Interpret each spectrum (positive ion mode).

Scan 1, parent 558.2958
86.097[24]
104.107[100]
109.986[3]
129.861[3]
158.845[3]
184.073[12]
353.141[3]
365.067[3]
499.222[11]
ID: Mass differences fit C3H9N to 499.222. A weak lead: LPC 18:2, C26H50NO7P, [M+K]+. Elutes at 362 s.

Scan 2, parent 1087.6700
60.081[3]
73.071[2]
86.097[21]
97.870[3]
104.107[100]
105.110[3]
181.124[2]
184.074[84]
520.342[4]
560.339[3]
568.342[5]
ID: Fragments: 184.074 C5H15NO4P+, 104.107 C5H14NO+. Best ion formula, uncertain: C56H101N2O14P2+. Elutes at 362 s.

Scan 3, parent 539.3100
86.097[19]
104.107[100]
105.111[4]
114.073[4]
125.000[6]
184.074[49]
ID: Best ion formula, uncertain: C24H48N2O9P+. This ion alone may not settle the call. Elutes at 362 s.

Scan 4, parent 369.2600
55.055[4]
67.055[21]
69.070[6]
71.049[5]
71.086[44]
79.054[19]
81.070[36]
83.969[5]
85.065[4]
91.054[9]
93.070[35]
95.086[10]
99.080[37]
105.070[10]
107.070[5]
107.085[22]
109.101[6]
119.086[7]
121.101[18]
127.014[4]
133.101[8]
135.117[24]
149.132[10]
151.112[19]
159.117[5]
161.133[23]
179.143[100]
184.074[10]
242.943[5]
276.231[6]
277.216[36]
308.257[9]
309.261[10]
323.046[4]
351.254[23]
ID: By mass alone: 161.133 C12H17+, 135.117 C10H15+, 107.085 C8H11+, 93.070 C7H9+, 81.070 C6H9+, 79.054 C6H7+, 71.086 C5H11+, 67.055 C5H7+. No confident formula. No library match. Elutes at 363 s.

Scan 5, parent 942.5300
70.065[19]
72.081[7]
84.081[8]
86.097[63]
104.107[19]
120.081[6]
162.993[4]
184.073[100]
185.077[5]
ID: By mass alone: 120.081 C8H10N+, 104.107 C5H14NO+, 86.097 C5H12N+, 84.081 C5H10N+, 72.081 C4H10N+, 70.065 C4H8N+. Commonly read as 104.107 (choline), 70.065 (proline immonium), though other structures fit. No confident formula. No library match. Elutes at 364 s.

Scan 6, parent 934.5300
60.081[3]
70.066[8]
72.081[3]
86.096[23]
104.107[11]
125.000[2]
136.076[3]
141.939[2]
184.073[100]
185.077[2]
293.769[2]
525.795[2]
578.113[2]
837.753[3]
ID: By mass alone: 104.107 C5H14NO+, 86.096 C5H12N+, 70.066 C4H8N+. No confident formula. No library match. Elutes at 364 s.

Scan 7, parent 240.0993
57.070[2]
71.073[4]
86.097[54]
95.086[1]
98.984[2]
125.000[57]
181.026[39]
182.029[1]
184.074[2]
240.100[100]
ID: Mass differences fit C3H9N to 181.026. Fragment formulas: 125.000 C2H6O4P+, 86.097 C5H12N+. Tentatively C[N+](C)(C)CCOP(=O)(O)OCCC=O or a related isomer (C8H19NO5P, [M]+). Class: Organic phosphoric acids and derivatives. Elutes at 365 s.
Chance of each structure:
Glycero-3-phosphocholine, C[N+](C)(C)CCOP(=O)([O-])OCC(O)CO as [M+H-H2O]+, p=0.30
C[N+](C)(C)CCOP(=O)(O)OCCC=O as [M]+, p=0.21
C[N+](C)(C)CCOP(=O)([O-])OCC1CO1 as [M+H]+, p=0.06
2-oxopropyl 2-(trimethylazaniumyl)ethyl phosphate, CC(=O)COP(=O)([O-])OCC[N+](C)(C)C as [M]+, p=0.06
something else, p=0.37

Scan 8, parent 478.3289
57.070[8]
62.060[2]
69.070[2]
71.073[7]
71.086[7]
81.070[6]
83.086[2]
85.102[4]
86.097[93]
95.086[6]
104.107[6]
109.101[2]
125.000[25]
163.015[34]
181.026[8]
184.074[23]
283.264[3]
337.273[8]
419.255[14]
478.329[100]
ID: Mass differences fit C3H9N to 419.255. Likely the lipid LPC 16:0 (C24H50NO7P, [M+H-H2O]+). Elutes at 366 s.

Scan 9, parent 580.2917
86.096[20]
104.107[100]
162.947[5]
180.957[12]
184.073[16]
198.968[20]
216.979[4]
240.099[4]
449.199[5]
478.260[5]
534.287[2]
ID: By mass alone: 104.107 C5H14NO+, 86.096 C5H12N+. Commonly read as 104.107 (choline), though other structures fit. Candidate ion formulas, none certain: C28H47NNaO8S+, score 0.43. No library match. Elutes at 367 s.

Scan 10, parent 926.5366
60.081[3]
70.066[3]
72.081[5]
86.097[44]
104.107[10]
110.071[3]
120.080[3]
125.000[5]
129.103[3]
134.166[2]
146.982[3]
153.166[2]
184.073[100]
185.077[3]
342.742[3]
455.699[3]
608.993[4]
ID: By mass alone: 104.107 C5H14NO+, 86.097 C5H12N+, 72.081 C4H10N+. No confident formula. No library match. Elutes at 370 s.

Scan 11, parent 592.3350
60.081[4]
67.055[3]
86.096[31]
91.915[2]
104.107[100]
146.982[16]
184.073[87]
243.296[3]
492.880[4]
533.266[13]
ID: Likely the lipid LPC 22:5 (C30H52NO7P, [M+Na]+). Elutes at 371 s.

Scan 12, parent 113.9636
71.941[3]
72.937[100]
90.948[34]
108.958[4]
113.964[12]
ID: Probably not a sample metabolite as such: iron adduct ion, FeC2H4NO+. Elutes at 373 s.

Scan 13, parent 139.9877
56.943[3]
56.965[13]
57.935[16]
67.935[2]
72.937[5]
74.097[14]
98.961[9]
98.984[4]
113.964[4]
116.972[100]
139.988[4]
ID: Reads as inorganic or metal-containing ion. Elutes at 375 s.

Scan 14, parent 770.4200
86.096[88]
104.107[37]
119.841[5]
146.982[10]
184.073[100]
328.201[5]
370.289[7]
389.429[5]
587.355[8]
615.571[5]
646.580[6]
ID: By mass alone: 104.107 C5H14NO+, 86.096 C5H12N+. Commonly read as 104.107 (choline), though other structures fit. No confident formula. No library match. Elutes at 376 s.

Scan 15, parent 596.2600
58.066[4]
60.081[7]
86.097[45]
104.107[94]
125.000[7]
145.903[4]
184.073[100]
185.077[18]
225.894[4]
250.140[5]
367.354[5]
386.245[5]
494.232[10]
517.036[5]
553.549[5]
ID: By mass alone: 104.107 C5H14NO+, 86.097 C5H12N+, 60.081 C3H10N+. Commonly read as 104.107 (choline), though other structures fit. No confident formula. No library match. Elutes at 376 s.

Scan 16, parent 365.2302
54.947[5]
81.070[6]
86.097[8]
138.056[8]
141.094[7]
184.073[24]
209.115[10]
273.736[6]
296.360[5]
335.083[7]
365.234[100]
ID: By mass alone: 138.056 C7H8NO2+, 86.097 C5H12N+, 81.070 C6H9+. No confident formula. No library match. Elutes at 376 s.

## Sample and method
Organism: Mus musculus
Acquired on: Q Exactive
Preparation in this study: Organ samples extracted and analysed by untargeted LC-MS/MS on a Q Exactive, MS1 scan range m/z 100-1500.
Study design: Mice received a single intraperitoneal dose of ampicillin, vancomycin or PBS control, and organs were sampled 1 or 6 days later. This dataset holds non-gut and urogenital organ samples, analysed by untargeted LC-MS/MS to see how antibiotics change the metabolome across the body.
Sex: female
Project: ABX 3D Mouse Plates 22-28
Repository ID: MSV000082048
